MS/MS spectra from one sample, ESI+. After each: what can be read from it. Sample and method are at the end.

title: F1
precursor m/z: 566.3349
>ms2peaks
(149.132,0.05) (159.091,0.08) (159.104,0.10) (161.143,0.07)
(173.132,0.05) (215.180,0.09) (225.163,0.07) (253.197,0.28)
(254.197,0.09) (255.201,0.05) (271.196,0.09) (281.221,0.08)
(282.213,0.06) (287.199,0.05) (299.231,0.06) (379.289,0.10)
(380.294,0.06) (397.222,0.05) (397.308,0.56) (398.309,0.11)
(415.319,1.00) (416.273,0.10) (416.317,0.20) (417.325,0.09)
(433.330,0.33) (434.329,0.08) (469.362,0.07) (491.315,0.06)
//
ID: C27H52NO9S+; most likely C27H48O9S as [M+NH4]+. No structure assigned. It comes off at 4.4 min.

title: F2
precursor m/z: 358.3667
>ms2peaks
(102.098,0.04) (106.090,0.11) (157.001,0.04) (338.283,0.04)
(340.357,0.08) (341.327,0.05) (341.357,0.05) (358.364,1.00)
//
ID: C22H48NO2+; most likely C22H47NO2 as [M+H]+. No structure assigned. It comes off at 6.1 min.

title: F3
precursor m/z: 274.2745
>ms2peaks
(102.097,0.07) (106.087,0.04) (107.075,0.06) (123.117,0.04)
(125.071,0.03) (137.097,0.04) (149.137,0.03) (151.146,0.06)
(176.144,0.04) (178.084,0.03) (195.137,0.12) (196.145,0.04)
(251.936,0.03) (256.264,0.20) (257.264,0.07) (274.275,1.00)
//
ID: Tentative composition C16H36NO2+. A better scan would help confirm this. It comes off at 4.8 min.

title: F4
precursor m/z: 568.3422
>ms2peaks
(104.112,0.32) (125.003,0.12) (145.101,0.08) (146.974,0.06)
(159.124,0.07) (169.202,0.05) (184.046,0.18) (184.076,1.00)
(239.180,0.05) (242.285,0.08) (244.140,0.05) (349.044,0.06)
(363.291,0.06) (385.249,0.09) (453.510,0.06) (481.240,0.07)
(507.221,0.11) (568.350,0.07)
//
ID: Tentatively the lipid LPC 22:6 (C30H50NO7P, [M+H]+). (p = 0.51). It comes off at 5.8 min.
Peak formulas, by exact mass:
m/z 145.101 C11H13+
m/z 184.076 C12H10NO+
m/z 239.180 C18H23+
m/z 242.285 C16H36N+

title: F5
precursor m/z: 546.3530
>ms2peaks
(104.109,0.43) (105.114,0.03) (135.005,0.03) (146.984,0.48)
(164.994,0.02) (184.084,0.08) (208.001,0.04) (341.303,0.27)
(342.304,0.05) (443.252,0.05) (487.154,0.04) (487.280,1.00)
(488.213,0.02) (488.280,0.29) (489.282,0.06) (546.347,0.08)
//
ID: Tentatively the lipid LPC 18:0 (C26H54NO7P, [M+Na]+). (p = 0.54). It comes off at 6.4 min.
Peak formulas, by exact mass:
m/z 146.984 C4H4O4P+
m/z 341.303 C21H41O3+
m/z 443.252 C21H41NaO6P+
m/z 487.280 C23H45NaO7P+ (loss of C3H9N)
m/z 546.347 C26H54NNaO7P+ (precursor)

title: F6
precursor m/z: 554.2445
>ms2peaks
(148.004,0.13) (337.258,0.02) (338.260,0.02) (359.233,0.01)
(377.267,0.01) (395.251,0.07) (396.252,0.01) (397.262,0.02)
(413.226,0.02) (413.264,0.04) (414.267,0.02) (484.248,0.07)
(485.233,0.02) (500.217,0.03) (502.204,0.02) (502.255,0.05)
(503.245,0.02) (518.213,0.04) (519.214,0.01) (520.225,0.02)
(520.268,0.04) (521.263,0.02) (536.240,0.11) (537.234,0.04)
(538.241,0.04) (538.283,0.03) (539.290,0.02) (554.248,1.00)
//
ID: Losses from the precursor: 3 H2O to 500.217, C2H8NO4P to 413.226. It comes off at 4.3 min.

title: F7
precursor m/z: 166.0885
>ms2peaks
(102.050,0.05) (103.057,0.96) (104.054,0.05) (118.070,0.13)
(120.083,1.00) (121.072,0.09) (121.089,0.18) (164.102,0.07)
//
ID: Tentative formulas, best first: C6H16NO2S+ (74% of fragment height). If right, neutral C6H15NO2S, [M+H]+. Assuming C6H16NO2S+: fragments: 120.083 C5H14NS+, 118.070 C5H12NS+, 104.054 C4H10NS+, 103.057 C5H11S+. Losses from the precursor: CH2O2 to 120.083. It comes off at 0.5 min.

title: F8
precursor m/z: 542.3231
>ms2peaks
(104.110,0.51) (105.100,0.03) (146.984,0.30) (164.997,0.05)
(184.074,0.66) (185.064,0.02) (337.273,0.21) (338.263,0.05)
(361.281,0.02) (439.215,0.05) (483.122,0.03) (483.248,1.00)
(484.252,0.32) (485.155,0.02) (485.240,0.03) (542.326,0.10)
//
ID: C26H50NNaO7P+; most likely C26H50NO7P as [M+Na]+. No structure assigned. (p = 0.95). It comes off at 5.7 min.
Peak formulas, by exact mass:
m/z 146.984 C4H4O4P+
m/z 483.248 C23H41NaO7P+ (loss of C3H9N)
m/z 542.326 C26H50NNaO7P+ (precursor)

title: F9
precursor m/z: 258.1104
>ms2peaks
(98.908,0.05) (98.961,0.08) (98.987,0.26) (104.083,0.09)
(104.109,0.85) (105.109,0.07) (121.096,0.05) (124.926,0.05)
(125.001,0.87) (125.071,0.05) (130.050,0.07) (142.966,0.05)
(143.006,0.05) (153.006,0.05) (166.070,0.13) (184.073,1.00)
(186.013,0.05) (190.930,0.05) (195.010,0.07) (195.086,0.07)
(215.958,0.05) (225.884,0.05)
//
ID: Ion formula C8H21NO6P+; adduct and structure open. A better scan would help confirm this. (p = 0.97). It comes off at 0.3 min.
Peak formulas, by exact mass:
m/z 125.001 C2H6O4P+
m/z 130.050 C5H8NO3+
m/z 184.073 C5H15NO4P+ (loss of C3H6O2)

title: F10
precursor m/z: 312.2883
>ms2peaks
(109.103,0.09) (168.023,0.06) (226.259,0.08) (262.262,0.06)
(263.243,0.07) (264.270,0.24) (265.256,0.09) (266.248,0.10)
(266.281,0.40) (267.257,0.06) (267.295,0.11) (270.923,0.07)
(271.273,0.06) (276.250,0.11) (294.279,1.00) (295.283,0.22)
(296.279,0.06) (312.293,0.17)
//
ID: Ion formula C19H38NO2+; adduct and structure open. A better scan would help confirm this. (p = 0.98). It comes off at 5.3 min.
Peak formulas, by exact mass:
m/z 264.270 C18H34N+ (loss of CH4O2)
m/z 266.248 C17H32NO+ (loss of C2H6O)
m/z 266.281 C18H36N+ (loss of CH2O2)
m/z 294.279 C19H36NO+ (loss of H2O)
m/z 312.293 C19H38NO2+ (precursor)

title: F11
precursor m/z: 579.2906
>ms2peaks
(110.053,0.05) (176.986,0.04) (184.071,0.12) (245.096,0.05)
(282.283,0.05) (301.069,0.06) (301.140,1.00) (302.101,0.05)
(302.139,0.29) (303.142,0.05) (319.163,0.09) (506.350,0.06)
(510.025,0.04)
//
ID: Tentative composition C32H44NaO8+. (p = 0.86). It comes off at 6.3 min.
Peak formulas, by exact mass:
m/z 245.096 C18H13O+

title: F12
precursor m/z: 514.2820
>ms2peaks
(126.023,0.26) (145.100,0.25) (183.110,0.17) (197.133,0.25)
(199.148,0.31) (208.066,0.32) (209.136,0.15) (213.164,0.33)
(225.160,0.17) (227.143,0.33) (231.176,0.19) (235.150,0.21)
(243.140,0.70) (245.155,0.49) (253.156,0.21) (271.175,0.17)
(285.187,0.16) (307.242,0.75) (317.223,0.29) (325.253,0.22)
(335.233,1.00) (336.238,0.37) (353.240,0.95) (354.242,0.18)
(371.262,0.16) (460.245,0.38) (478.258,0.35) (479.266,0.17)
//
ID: [M+H]+ of C26H43NO7S; best candidate, uncertain: CC(CCC(=O)NCCS(=O)(=O)O)C1CCC2C3C(O)CC4CC(O)CCC4(C)C3CC(=O)C12C. (p = 0.65). It comes off at 4.0 min.
Structure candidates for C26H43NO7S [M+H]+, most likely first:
CC(CCC(=O)NCCS(=O)(=O)O)C1CCC2C3C(O)CC4CC(O)CCC4(C)C3CC(=O)C12C: 0.65
not listed: 0.35
Peak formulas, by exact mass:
m/z 126.023 C2H8NO3S+
m/z 145.100 C11H13+
m/z 197.133 C15H17+
m/z 199.148 C15H19+
m/z 213.164 C16H21+
m/z 227.143 C16H19O+
m/z 243.140 C13H23O2S+
m/z 253.156 C18H21O+
m/z 271.175 C15H27O2S+
m/z 317.223 C24H29+
m/z 335.233 C24H31O+
m/z 371.262 C21H39O3S+
m/z 478.258 C26H40NO5S+ (loss of 2 H2O)

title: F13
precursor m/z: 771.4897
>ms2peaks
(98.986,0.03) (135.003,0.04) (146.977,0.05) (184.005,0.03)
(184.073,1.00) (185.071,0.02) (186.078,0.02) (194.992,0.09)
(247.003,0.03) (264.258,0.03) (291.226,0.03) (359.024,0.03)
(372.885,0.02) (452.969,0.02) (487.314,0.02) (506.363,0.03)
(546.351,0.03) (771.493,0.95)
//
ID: Tentatively the lipid PS 34:5 (C40H68NO10P, [M+NH4]+). (p = 0.57). It comes off at 6.4 min.
Peak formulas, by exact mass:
m/z 135.003 C2H3N2O5+
m/z 184.073 C5H15NO4P+
m/z 771.493 C40H72N2O10P+ (precursor)

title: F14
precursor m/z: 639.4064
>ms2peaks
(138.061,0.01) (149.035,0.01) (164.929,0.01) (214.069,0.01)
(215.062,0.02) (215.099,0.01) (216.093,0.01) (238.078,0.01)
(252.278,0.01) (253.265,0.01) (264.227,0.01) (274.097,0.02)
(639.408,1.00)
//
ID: Tentative composition C33H60NaO10+. This ion alone may not settle the call. It comes off at 6.5 min.

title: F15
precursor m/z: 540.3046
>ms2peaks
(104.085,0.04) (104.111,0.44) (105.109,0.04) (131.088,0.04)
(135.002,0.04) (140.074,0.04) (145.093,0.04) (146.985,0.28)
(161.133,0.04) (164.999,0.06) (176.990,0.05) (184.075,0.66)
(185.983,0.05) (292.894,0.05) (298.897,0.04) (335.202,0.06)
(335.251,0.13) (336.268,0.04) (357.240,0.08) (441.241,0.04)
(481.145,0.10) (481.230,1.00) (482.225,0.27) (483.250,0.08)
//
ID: Probably LPC 18:3, C26H48NO7P, as [M+Na]+. A better scan would help confirm this. (p = 0.84). It comes off at 5.5 min.
Peak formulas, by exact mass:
m/z 146.985 C4H4O4P+
m/z 184.075 C12H10NO+
m/z 335.202 C23H27O2+
m/z 481.230 C23H39NaO7P+ (loss of C3H9N)
m/z 482.225 C22H38NNaO7P+ (loss of C4H10)
m/z 483.250 C23H41NaO7P+ (loss of C3H7N)

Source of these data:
Source given for the study: animalia
Acquired on: maXis
Preparation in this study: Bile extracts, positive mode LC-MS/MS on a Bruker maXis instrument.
Material: bile
Method: positive mode LC-MS/MS, maXis
Study: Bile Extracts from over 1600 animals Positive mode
